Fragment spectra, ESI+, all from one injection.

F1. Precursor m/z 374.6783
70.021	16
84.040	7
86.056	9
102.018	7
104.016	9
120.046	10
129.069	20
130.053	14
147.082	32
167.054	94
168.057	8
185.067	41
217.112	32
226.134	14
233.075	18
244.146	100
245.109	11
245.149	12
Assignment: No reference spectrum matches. No confident formula. Fragments with one fitting formula: 129.069 C10H9+, 102.018 C3H4NO3+. RT 164 s.

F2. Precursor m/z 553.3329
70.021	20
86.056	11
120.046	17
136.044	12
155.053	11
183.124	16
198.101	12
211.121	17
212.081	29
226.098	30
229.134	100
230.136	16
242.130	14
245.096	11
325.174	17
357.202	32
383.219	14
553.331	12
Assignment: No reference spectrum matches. No confident formula. RT 169 s.

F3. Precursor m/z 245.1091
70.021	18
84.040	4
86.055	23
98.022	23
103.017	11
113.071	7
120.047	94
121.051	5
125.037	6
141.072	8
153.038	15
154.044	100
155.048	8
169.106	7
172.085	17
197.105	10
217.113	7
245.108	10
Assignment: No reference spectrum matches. No confident formula. Mass differences fit C3H9NO2 to 154.044. RT 175 s.

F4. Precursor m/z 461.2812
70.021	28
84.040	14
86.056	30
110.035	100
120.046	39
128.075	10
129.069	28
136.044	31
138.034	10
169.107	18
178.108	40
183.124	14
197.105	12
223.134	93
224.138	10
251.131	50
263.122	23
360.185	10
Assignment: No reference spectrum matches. No confident formula. Fragments with one fitting formula: 129.069 C10H9+. RT 175 s.

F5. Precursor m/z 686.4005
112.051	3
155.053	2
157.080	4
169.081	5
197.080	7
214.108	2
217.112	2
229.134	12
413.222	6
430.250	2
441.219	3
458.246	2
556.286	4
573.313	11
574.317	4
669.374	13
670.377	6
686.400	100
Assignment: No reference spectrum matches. No confident formula. Mass differences fit NH3 to 669.374. RT 179 s.

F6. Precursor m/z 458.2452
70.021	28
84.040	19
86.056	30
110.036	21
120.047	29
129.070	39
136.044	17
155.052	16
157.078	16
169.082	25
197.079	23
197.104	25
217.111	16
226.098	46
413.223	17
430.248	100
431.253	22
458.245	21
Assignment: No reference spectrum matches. No confident formula. Mass differences fit CO to 430.248, CH3NO to 413.223. Fragments with one fitting formula: 129.070 C10H9+. RT 181 s.

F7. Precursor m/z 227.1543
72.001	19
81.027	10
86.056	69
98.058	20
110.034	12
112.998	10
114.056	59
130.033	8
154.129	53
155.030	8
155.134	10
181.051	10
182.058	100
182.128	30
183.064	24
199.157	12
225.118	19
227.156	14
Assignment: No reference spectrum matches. No confident formula. RT 200 s.

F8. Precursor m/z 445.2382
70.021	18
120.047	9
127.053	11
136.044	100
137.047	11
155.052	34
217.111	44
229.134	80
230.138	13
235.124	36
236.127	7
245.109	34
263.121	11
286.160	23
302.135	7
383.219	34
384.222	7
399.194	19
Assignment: Reads as magnesium adduct ion (MgC17H38N2O8Na+). Confidence 0.53. RT 204 s.

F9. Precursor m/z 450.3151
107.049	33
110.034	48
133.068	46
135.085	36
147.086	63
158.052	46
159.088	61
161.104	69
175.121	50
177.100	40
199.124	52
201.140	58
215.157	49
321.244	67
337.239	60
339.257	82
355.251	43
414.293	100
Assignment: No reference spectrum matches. No confident formula. Mass differences fit 2 H2O to 414.293. Fragments with one fitting formula: 110.034 C4H4N3O+. RT 233 s.

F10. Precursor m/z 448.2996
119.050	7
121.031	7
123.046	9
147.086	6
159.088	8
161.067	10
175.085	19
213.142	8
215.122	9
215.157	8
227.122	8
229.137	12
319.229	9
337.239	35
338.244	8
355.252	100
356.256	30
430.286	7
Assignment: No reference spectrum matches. No confident formula. RT 239 s.

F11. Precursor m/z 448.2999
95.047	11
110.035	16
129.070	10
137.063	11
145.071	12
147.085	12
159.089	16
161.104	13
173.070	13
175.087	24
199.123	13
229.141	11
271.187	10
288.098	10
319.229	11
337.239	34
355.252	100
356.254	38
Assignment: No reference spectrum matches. No confident formula. Fragments with one fitting formula: 129.070 C10H9+, 110.035 C4H4N3O+. RT 241 s.

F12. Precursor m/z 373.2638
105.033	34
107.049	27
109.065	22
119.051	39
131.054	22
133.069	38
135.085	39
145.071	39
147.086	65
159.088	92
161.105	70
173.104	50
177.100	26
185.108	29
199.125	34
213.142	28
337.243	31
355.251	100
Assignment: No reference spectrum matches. No confident formula. Mass differences fit 2 H2O to 337.243. Fragments with one fitting formula: 109.065 C7H9O+, 107.049 C7H7O+. RT 243 s.

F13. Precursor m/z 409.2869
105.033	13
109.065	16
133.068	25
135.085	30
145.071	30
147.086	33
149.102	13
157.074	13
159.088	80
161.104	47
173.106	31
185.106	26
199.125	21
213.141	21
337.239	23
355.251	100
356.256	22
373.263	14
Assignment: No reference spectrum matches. No confident formula. Fragments with one fitting formula: 109.065 C7H9O+. RT 245 s.

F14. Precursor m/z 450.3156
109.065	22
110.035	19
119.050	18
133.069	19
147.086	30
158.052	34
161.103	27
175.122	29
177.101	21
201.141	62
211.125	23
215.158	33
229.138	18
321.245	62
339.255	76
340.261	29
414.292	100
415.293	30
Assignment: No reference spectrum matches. No confident formula. Mass differences fit 2 H2O to 414.292. Fragments with one fitting formula: 109.065 C7H9O+. RT 251 s.

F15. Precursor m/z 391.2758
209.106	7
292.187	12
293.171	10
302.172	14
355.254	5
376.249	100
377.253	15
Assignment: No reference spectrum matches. Candidate ion formulas, none certain: C26H35N2O+, score 0.49. RT 263 s.

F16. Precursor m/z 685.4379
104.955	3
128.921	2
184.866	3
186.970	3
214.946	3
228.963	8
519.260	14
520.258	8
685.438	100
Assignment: The ion is C42H63NaO4P+. This ion alone may not settle the call. RT 387 s.

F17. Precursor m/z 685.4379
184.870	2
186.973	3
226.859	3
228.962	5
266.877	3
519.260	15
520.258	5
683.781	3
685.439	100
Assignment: The ion is C42H63NaO4P+. This ion alone may not settle the call. RT 389 s.

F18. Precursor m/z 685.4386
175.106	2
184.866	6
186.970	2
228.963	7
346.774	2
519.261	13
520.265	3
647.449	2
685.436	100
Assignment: Ion formula probably C42H63NaO4P+. This ion alone may not settle the call. RT 392 s.

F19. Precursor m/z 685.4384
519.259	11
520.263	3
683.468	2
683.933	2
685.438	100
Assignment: Ion formula probably C42H63NaO4P+. This ion alone may not settle the call. RT 395 s.

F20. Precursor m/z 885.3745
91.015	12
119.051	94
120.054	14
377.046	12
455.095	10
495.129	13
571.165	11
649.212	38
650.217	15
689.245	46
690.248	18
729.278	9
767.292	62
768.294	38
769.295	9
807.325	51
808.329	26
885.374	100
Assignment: Ion formula probably C42H61O20+. This ion alone may not settle the call. RT 396 s.

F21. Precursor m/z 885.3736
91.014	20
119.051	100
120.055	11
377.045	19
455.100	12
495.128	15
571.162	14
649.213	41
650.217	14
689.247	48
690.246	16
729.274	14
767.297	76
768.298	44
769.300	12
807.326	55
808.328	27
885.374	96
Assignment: Ion formula probably C42H61O20+. This ion alone may not settle the call. Confidence 0.60. RT 398 s.
Fragment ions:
  649.213 = C31H37O15+
  689.247 = C27H45O20+
  767.297 = C33H51O20+
  768.298 = C40H48O15+•
  807.326 = C36H55O20+ (C6H6 lost)
  885.374 = precursor

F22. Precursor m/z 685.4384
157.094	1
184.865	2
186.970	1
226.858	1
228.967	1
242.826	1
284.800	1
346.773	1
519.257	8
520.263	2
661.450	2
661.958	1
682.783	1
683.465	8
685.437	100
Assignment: Ion formula probably C42H63NaO4P+. This ion alone may not settle the call. RT 415 s.

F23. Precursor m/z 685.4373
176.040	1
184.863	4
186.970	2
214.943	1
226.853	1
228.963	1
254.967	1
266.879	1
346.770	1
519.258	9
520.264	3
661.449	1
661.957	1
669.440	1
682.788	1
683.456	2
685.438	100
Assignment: Ion formula probably C42H63NaO4P+. This ion alone may not settle the call. RT 416 s.

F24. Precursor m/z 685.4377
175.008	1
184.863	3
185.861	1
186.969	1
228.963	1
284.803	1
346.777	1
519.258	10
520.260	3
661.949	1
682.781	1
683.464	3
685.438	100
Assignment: Ion formula probably C42H63NaO4P+. This ion alone may not settle the call. RT 418 s.

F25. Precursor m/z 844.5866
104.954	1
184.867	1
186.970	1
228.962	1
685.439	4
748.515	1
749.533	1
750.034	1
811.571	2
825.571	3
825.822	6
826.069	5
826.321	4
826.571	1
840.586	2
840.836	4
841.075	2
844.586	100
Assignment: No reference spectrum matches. No confident formula. Mass differences fit H2O to 826.571. RT 435 s.

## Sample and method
Sample origin: Paenibacillus
Instrument: impact HD
Preparation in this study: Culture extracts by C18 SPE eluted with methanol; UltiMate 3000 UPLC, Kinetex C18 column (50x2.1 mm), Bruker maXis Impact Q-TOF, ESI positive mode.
Medium: BHI
Material: bacterial culture extract
Time: 96 h
Project: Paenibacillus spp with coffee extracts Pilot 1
